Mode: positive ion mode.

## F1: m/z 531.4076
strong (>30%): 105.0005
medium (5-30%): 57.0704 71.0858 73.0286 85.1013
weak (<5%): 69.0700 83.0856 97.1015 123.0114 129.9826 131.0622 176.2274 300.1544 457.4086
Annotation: [M+H]+ of C30H58O5S; probably CCCCCCCCCCCCOC(=O)CCSCCC(=O)OCCCCCCC(O)CCCCC or a near isomer. Likely class: Carboxylic acids and derivatives. Estimated probability 0.84. tR 9.7 min.
Ranked candidates for C30H58O5S [M+H]+: 0.30 Didodecyl 3,3'-sulphinylbispropionate, CCCCCCCCCCCCOC(=O)CC[S+]([O-])CCC(=O)OCCCCCCCCCCCC; 0.05 CCCCCCCCCCCCOC(=O)CCSCCC(=O)OCCCCCCC(O)CCCCC; 0.04 CCCCCCCCCCCCOC(=O)CCSCC(O)C(=O)OCCCCCCCCCCCC; 0.03 CC(C)CCCCCCCCCOC(=O)CC[S+]([O-])CCC(=O)OCCCCCCCCCC(C)C (in silico); 0.03 CCCCCCCCCCCCOC(=O)CCSCCC(=O)OCCCCCCCCCCCCO (in silico); 0.55 not listed
Fragment ions: m/z 57.0704 C4H9+; m/z 69.0700 C5H9+; m/z 71.0858 C5H11+; m/z 73.0286 C3H5O2+; m/z 83.0856 C6H11+; m/z 85.1013 C6H13+; m/z 105.0005 C3H5O2S+

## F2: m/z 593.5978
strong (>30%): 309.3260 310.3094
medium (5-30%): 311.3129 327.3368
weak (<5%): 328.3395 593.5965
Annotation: [M+H]+ of C38H76N2O2; probably CCCCCCCCCCCCCCCCCC(=O)NCCNC(=O)CCCCCCCCCCCCCCCCC or a near isomer. Likely class: Fatty Acyls. Estimated probability 0.75. tR 9.7 min.
Ranked candidates for C38H76N2O2 [M+H]+: 0.75 CCCCCCCCCCCCCCCCCC(=O)NCCNC(=O)CCCCCCCCCCCCCCCCC; 0.25 not listed
Fragment ions: m/z 309.3260 C20H41N2+; m/z 310.3094 C20H40NO+; m/z 327.3368 C20H43N2O+; m/z 593.5965 precursor

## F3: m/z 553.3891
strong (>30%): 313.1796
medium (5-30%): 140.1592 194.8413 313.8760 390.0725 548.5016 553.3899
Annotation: [M+Na]+ of C30H58O5S; probably CCCCCCCCCCCCOC(=O)CCSCCC(=O)OCCCCCCC(O)CCCCC or a near isomer. Likely class: Carboxylic acids and derivatives. Another ion of the same compound would help confirm this. Estimated probability 0.81. tR 9.7 min.
Fragment ions: m/z 313.1796 C15H30NaO3S+; m/z 553.3899 precursor

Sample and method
Species: Rattus norvegicus
MS platform: Q Exactive
Material: cecum
Method: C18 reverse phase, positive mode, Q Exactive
Setting: site MI
Extract: 50% MeOH
Title: CMI - SEED - Cecum Metabolomics
